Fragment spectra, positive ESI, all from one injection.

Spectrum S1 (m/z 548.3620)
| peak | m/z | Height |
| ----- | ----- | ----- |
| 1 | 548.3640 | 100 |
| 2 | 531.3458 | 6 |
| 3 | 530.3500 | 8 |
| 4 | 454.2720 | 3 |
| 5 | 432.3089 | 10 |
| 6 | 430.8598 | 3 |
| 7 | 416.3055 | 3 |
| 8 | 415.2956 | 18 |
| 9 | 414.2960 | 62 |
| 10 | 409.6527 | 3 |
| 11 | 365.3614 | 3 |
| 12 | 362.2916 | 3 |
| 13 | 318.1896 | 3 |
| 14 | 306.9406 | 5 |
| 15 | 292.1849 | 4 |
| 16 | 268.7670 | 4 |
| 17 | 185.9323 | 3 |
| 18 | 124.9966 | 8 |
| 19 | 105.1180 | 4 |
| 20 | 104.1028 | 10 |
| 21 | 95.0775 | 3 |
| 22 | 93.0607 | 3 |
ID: Ranked ion formulas (unconfirmed): C28H54NO7S+, score 0.14. Precursor loses H2O to 530.3500. Eluted at 16.3 min.

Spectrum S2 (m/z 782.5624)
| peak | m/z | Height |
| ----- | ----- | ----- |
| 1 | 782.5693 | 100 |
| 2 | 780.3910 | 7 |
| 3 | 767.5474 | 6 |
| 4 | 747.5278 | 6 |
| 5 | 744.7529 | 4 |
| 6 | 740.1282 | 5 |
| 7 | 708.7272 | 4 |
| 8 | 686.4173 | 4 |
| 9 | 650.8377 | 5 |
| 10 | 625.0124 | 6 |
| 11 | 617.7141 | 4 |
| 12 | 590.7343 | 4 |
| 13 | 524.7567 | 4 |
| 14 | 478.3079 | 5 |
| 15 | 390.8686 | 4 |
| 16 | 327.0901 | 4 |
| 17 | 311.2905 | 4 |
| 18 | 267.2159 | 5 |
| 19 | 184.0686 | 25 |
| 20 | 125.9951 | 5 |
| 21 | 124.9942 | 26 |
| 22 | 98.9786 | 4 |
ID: Best ion formula, uncertain: C44H81NO8P+. Eluted at 17.0 min.

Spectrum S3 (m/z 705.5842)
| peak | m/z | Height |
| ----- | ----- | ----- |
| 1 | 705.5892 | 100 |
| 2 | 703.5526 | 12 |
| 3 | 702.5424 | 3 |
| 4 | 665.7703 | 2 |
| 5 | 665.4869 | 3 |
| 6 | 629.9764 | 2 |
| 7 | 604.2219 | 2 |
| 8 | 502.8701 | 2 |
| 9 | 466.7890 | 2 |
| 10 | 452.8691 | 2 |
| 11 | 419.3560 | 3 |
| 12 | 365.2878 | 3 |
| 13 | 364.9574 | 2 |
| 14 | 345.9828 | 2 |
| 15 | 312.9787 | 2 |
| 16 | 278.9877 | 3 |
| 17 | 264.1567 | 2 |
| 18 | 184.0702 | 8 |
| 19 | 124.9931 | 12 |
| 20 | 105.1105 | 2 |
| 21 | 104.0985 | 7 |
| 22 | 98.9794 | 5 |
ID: Best ion formula, uncertain: C39H82N2O6P+. This scan alone may not settle the call. Eluted at 17.5 min.

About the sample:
Species: Homo sapiens
Acquired on: micrOTOF-Q II
Study design: Hospitalized patients with moderate or severe COVID-19 were enrolled in a randomized trial of chloroquine plus placebo versus chloroquine plus colchicine. Blood samples were profiled by LC-MS metabolomics to describe the clinical profile and systemic inflammation.
Clinical group: COVID-19 (SARS-CoV-2), hospitalized
Extract: acetonitrile-methanol (1:1)
Method: reverse phase C18, ESI positive, micrOTOF-Q II
Material: blood
Project: Randomized clinical trial for the treatment of moderate to severe cases of the disease caused by the new coronavirus-2019 with chloroquine and placebo versus chloroquine and colchicine
Tags: SARS-CoV-2, Covid-19, chloroquine, colchicine, CoronaMassKB
